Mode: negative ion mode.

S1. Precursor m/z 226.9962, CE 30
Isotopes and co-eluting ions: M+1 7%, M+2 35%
57.033	14	C3H5O-
68.997	2
71.013	19	C3H3O2-
73.028	6	C3H5O2-
83.013	11	C4H3O2-
84.992	2
85.028	14	C4H5O2-
87.008	2
99.008	100	C4H3O3-
111.008	44	C5H3O3-
112.987	81	C4HO4-
115.003	2
129.018	26	C5H5O4- loss of CH3ClO3
142.998	11	C5H3O5- loss of CH5ClO2
173.008	30	C6H5O6- loss of H3ClO
191.020	2
208.985	2
226.997	15	precursor
ID: Ion C6H8ClO7-, likely [M-H]- of C6H9ClO7; structure open. (p = 0.81). RT = 5.9 min.
Chance of each structure: O=C1OC(C(O)CO)C2(O)OC12O as [M+Cl]-: 8%; 5-[(1S)-1,2-dihydroxyethyl]-4-hydroperoxyoxolane-2,3-dione, O=C1OC(C(O)CO)C(OO)C1=O as [M+Cl]-: 7%; 5-[(1S)-1,2-dihydroxyethyl]-3,3-dihydroxyoxolane-2,4-dione, O=C1OC(C(O)CO)C(=O)C1(O)O as [M+Cl]-: 6%; O=C(O)C(O)C(O)C(Cl)C(O)C(=O)O as [M-H]- (in silico): 4%; something else: 75%

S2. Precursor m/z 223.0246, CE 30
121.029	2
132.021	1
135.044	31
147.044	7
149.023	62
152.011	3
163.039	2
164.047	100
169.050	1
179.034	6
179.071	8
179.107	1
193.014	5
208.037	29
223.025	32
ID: Ion C10H7O6-, likely [M-H]- of C10H8O6; structure open. The spectrum may be mixed. RT = 5.9 min

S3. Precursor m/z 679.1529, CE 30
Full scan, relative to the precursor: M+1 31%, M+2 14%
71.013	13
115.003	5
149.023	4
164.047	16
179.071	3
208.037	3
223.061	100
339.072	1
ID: Ion formula C30H31O18-; adduct and structure open. RT = 5.9 min

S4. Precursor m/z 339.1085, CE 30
71.013	16	C3H3O2-
115.003	22	C4H3O4-
133.013	81	C4H5O5-
135.117	1
147.044	3
149.024	14	C8H5O3-
164.047	58	C9H8O3-•
179.071	6	C10H11O3-
179.107	10	C11H15O2-
208.037	3
223.009	1
223.061	100
223.096	4
ID: Ion C16H19O8-, likely [M-H]- of C16H20O8; structure open. (p = 0.84) The spectrum may be mixed. RT = 5.9 min

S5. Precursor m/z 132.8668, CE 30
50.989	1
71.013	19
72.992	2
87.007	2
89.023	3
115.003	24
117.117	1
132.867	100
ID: Unknown. The spectrum may be mixed. RT = 5.9 min

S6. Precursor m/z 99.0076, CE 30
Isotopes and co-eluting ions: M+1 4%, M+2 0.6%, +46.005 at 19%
53.002	3
62.923	1
71.013	100	C3H3O2- loss of CO
99.008	12	precursor
ID: Tentative composition C4H3O3-. (p = 0.87). RT = 5.9 min

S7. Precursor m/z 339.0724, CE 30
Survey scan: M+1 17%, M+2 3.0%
71.013	14	C3H3O2-
115.003	24	C4H3O4-
133.013	89	C4H5O5-
135.117	2
147.044	2
149.024	13	C8H5O3-
164.047	63	C9H8O3-•
179.071	7	C10H11O3-
179.107	9
208.037	2
223.061	100
223.096	3
ID: Ion formula C15H15O9-; adduct and structure open. Likely class: Cinnamic acids and derivatives. (p = 1.00). RT = 5.9 min

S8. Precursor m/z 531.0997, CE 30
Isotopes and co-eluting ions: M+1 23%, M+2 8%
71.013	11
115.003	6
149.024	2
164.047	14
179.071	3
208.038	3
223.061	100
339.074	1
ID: Ranked ion formulas (unconfirmed): C22H27O11S2- (score 0.23, explains 100%). RT = 5.9 min

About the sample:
Sample origin: Arabidopsis thaliana
Instrument: Thermo Q Exactive HF hybrid Orbitrap
Sample: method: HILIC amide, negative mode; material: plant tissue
Title: Arabidopsis Nit1 knockout metabolomics
Accession: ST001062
